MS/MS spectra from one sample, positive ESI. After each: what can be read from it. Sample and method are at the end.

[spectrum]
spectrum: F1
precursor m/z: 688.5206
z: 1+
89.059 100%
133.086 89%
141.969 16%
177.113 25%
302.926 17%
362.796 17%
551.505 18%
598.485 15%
Best ion formula, uncertain: C34H74NO12+. A better scan would help confirm this. (p = 0.70). RT = 21.6 min CE 30.
Ranked candidates for C34H70O12 [M+NH4]+: CCCCCCCCCCCCOCCOCCOCCOCCOCCOCCOCCOCCOCCOCCOCCO 11%; none of these 89%
Assigned peaks: 177.113 C8H17O4+; 133.086 C6H13O3+; 89.059 C4H9O2+

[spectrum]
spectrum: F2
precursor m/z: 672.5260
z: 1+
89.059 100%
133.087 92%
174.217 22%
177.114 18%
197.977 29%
Ion C34H74NO11+, likely [M+NH4]+ of C34H70O11; structure open. Likely class: Organooxygen compounds. A better scan would help confirm this. (p = 0.78). RT = 21.6 min CE 30.
Ranked candidates for C34H70O11 [M+NH4]+: CCCCCCCCCCCCCCOCCOCCOCCOCCOCCOCCOCCOCCOCCOCCO 32%; none of these 68%
Assigned peaks: 177.114 C11H15NO+•; 133.087 C6H13O3+; 89.059 C4H9O2+

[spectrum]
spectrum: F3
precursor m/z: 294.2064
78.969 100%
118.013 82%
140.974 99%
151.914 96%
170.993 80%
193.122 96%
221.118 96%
The ion is C17H28NO3+. A better scan would help confirm this. Much of the strong signal is not assigned to this ion. RT = 21.6 min CE 30.

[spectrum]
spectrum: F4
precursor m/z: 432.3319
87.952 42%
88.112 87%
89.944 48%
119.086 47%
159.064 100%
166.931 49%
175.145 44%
Best ion formula, uncertain: C23H46NO6+. A better scan would help confirm this. (p = 0.88). RT = 21.6 min CE 30.
Assigned peaks: 159.064 C7H11O4+; 119.086 C9H11+

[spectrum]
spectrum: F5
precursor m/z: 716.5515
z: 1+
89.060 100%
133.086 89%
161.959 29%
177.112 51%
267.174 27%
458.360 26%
[M+NH4]+ of C36H74O12; a weak lead is CCCCCCCCCCCCCCOCCOCCOCCOCCOCCOCCOCCOCCOCCOCCOCCO or something close to it. Likely class: Organooxygen compounds. (p = 0.51). RT = 21.6 min CE 30.
Ranked candidates for C36H74O12 [M+NH4]+: CCCCCCCCCCCCCCOCCOCCOCCOCCOCCOCCOCCOCCOCCOCCOCCO 51%; none of these 49%
Assigned peaks: 267.174 C19H23O+; 177.112 C8H17O4+; 133.086 C6H13O3+; 89.060 C4H9O2+

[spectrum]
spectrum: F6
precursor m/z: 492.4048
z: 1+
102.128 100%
Best ion formula, uncertain: C30H54NO4+. (p = 0.72). RT = 21.6 min CE 30.
Assigned peaks: 102.128 C6H16N+

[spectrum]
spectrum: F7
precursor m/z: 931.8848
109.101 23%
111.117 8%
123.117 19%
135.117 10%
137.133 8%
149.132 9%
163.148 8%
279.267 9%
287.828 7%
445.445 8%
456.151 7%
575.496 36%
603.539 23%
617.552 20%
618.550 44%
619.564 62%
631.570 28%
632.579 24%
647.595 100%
Best ion formula, uncertain: C60H116NO5+. RT = 21.7 min CE 30.

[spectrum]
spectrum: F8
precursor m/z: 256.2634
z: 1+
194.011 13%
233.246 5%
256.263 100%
Best ion formula, uncertain: C16H34NO+. A better scan would help confirm this. RT = 21.7 min CE 30.

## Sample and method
Organism: Caenorhabditis elegans
Mass spectrometer: Thermo Orbitrap ID-X Tribrid
Method: positive mode lipidomics, C18
Medium: NGM plates with OP50, 51 mM NaCl
Material: whole worms (day 1 adults)
Genotype: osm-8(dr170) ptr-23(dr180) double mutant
Time: day 1 adult
Run details: sample source: C.Elegans tissue
Study: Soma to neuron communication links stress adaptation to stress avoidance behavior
